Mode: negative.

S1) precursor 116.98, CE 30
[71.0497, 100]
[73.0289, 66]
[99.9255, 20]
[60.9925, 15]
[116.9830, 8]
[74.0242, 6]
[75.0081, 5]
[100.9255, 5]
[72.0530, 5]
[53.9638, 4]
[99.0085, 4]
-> Not annotated. The spectrum may be mixed. Observed at 364 s.

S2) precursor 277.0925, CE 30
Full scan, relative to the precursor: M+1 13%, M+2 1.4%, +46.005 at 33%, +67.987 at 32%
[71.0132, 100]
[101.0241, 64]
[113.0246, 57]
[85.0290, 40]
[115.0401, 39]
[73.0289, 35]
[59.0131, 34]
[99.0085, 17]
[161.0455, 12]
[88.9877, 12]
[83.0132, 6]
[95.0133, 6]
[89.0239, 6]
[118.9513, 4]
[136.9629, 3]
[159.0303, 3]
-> Fragments with one fitting formula: 113.0246 C5H5O3-, 101.0241 C4H5O3-, 85.0290 C4H5O2-. Possible markers: 113.0246 (hexuronic acid or hexose fragment). Observed at 366 s.

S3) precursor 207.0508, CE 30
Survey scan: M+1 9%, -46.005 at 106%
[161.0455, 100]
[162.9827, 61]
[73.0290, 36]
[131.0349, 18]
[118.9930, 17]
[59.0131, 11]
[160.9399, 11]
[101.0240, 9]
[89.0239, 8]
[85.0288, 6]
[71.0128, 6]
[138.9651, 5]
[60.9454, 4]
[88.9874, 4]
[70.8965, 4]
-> Fragments with one fitting formula: 161.0455 C6H9O5-, 131.0349 C5H7O4-, 73.0290 C3H5O2-. Possible markers: 161.0455 (hexose fragment). Observed at 365 s.

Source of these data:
Species: Zea mays
Acquired on: Thermo Q Exactive Orbitrap
Material: Maize kernel
Time: 16 days after pollination
Method: negative mode
Treatment: control temperature (normal day / normal night)
Sample: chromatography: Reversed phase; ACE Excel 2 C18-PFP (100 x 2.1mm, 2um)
Project: 2014 Biotron Experiment Metabolites
Accession: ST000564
